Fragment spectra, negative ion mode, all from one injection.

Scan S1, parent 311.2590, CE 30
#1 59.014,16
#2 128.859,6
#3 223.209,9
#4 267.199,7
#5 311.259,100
Composition C19H35O3-; not identified further. A better scan would help confirm this. Eluted at 3.8 min.

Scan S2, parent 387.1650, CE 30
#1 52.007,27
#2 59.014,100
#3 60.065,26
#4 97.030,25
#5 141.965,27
Composition C18H27O9-; not identified further. A better scan would help confirm this. Confidence 0.97. The spectrum may be mixed. Eluted at 3.8 min.
Fragment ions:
  97.030 C5H5O2-
  59.014 C2H3O2-

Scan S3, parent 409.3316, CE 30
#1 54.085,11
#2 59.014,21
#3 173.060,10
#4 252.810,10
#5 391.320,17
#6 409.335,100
Best ion formula, uncertain: C25H45O4-. Eluted at 3.7 min.

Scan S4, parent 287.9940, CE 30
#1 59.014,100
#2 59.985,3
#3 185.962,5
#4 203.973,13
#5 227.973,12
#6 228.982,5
Tentative formulas, best first: C8H8N3O5P2-, score 0.36. Neutral losses: C2H4O2 to 227.973. Eluted at 3.8 min.

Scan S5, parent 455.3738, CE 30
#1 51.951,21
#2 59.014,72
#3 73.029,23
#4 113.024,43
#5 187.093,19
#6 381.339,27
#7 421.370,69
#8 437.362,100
Composition C27H51O5-; not identified further. Eluted at 3.8 min.

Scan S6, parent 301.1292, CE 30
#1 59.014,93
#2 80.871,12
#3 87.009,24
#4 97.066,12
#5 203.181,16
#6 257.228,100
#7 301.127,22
Best ion formula, uncertain: C14H21O7-. A better scan would help confirm this. Confidence 0.83. The spectrum may be mixed. Eluted at 3.8 min.
Fragment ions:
  301.127 C14H21O7- precursor
  97.066 C6H9O-
  87.009 C3H3O3-
  59.014 C2H3O2-

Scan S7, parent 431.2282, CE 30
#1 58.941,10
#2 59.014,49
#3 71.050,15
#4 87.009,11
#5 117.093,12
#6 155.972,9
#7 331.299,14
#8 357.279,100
Composition C21H35O9-; not identified further. A better scan would help confirm this. Some main peaks are unassigned, so the spectrum may be mixed. The spectrum may be mixed. Eluted at 3.7 min.

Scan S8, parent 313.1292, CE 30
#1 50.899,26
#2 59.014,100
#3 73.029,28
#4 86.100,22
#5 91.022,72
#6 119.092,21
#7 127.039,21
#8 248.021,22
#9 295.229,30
Best ion formula, uncertain: C15H21O7-. A better scan would help confirm this. The spectrum may be mixed. Eluted at 3.8 min.

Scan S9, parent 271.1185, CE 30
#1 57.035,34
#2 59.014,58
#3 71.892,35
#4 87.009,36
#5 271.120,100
Best ion formula, uncertain: C13H19O6-. Confidence 0.90. The spectrum may be mixed. Eluted at 3.8 min.
Fragment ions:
  271.120 C13H19O6- precursor
  87.009 C3H3O3- (C10H16O3 lost)
  59.014 C2H3O2-
  57.035 C3H5O-

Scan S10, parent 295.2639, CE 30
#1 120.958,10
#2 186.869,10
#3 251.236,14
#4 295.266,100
Best ion formula, uncertain: C19H35O2-. May be an in-source fragment. Eluted at 3.8 min.

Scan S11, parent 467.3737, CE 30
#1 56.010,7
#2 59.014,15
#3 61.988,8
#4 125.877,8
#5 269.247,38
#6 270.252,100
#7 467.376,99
Best ion formula, uncertain: C28H51O5-. A better scan would help confirm this. The spectrum may be mixed. Eluted at 3.8 min.

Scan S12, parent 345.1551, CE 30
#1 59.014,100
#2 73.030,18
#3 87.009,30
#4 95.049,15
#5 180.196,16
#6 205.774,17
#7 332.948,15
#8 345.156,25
Best ion formula, uncertain: C16H25O8-. Confidence 0.81. Eluted at 3.8 min.
Fragment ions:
  345.156 C16H25O8- precursor
  95.049 C6H7O-
  87.009 C3H3O3-
  73.030 C3H5O2-
  59.014 C2H3O2-

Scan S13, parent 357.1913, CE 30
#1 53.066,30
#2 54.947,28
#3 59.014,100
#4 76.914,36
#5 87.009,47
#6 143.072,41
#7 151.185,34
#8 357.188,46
Best ion formula, uncertain: C18H29O7-. Confidence 0.59. The spectrum may be mixed. Eluted at 3.8 min.
Fragment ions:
  357.188 C18H29O7- precursor
  143.072 C7H11O3-
  87.009 C3H3O3-
  59.014 C2H3O2-

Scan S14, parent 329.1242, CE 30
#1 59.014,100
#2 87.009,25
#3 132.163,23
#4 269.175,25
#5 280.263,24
Best ion formula, uncertain: C15H21O8-. Confidence 0.85. The spectrum may be mixed. Eluted at 3.8 min.
Fragment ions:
  87.009 C3H3O3-
  59.014 C2H3O2-

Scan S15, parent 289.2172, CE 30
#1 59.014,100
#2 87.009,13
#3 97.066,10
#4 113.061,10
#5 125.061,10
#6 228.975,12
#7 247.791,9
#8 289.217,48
Best ion formula, uncertain: C19H29O2-. Confidence 0.54. The spectrum may be mixed. Eluted at 3.8 min.
Fragment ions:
  289.217 C19H29O2- precursor
  125.061 C7H9O2- (C12H20 lost)
  113.061 C6H9O2- (C13H20 lost)
  97.066 C6H9O- (C13H20O lost)
  59.014 C2H3O2-

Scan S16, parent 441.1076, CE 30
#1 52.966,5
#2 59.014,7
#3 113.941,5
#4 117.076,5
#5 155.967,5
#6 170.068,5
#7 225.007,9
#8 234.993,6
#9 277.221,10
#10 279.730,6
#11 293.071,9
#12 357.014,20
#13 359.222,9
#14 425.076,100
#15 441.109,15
Best ion formula, uncertain: C20H18ClN6O4-. A better scan would help confirm this. Confidence 0.70. The spectrum may be mixed. Eluted at 3.8 min.
Chance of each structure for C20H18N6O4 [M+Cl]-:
  CC(=O)OCCN(CCC#N)c1ccc(N=Nc2ccc([N+](=O)[O-])cc2C#N)cc1 0.29
  other 0.71
Fragment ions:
  441.109 C20H18ClN6O4- precursor
  425.076 C19H14ClN6O4- (CH4 lost)
  225.007 C9H6ClN2O3-
  170.068 C5H8N5O2-
  59.014 C2H3O2-

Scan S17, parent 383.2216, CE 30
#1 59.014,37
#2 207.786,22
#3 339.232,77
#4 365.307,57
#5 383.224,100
Best ion formula, uncertain: C24H31O4-. A better scan would help confirm this. Confidence 0.77. The spectrum may be mixed. Eluted at 3.8 min.
Fragment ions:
  383.224 C24H31O4- precursor
  339.232 C23H31O2- (CO2 lost)
  59.014 C2H3O2-

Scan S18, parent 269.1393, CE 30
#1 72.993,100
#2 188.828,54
Best ion formula, uncertain: C14H21O5-. A better scan would help confirm this. Confidence 0.88. The spectrum may be mixed. Eluted at 3.8 min.
Fragment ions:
  72.993 C2HO3- (C12H20O2 lost)

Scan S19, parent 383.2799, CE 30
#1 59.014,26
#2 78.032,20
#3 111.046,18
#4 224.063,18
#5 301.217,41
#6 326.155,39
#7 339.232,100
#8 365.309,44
Best ion formula, uncertain: C22H39O5-. A better scan would help confirm this. The spectrum may be mixed. Eluted at 3.7 min.

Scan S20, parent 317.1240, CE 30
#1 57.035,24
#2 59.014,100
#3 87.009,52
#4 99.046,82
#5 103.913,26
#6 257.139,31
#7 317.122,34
Best ion formula, uncertain: C14H21O8-. Confidence 0.57. The spectrum may be mixed. Eluted at 3.8 min.
Fragment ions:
  317.122 C14H21O8- precursor
  99.046 C5H7O2-
  87.009 C3H3O3-
  59.014 C2H3O2-
  57.035 C3H5O-

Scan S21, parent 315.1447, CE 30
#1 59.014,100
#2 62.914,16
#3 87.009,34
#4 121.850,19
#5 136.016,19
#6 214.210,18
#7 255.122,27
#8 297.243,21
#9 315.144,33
Best ion formula, uncertain: C15H23O7-. A better scan would help confirm this. Confidence 0.88. The spectrum may be mixed. Eluted at 3.7 min.
Fragment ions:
  315.144 C15H23O7- precursor
  136.016 C7H4O3-•
  87.009 C3H3O3-
  59.014 C2H3O2-

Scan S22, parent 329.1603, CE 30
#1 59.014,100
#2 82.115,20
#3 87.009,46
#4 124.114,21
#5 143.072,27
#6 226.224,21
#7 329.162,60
Composition C16H25O7-; not identified further. A better scan would help confirm this. Confidence 0.94. Eluted at 3.7 min.
Fragment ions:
  329.162 C16H25O7- precursor
  143.072 C7H11O3- (C9H14O4 lost)
  87.009 C3H3O3-
  59.014 C2H3O2-

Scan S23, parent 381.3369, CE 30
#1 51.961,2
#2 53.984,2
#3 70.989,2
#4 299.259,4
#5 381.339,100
Composition C24H45O3-; not identified further. Eluted at 3.7 min.

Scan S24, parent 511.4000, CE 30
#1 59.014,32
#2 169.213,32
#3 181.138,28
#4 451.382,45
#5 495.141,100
Best ion formula, uncertain: C30H55O6-. A better scan would help confirm this. The spectrum may be mixed. Eluted at 3.7 min.

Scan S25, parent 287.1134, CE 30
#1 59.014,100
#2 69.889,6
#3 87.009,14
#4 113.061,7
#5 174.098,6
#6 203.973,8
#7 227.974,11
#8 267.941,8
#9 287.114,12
Best ion formula, uncertain: C13H19O7-. Confidence 0.56. The spectrum may be mixed. Eluted at 3.8 min.
Fragment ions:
  287.114 C13H19O7- precursor
  113.061 C6H9O2- (C7H10O5 lost)
  87.009 C3H3O3-
  59.014 C2H3O2-

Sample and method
Species: Caenorhabditis elegans
Instrument: Thermo Orbitrap ID-X Tribrid
Study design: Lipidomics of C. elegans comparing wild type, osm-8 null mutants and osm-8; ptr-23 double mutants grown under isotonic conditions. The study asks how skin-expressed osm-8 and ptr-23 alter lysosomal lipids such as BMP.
Sample: genotype: wild type; time: day 1 adult; material: whole worms (day 1 adults); medium: NGM plates with OP50, 51 mM NaCl; method: negative mode lipidomics, C18
Data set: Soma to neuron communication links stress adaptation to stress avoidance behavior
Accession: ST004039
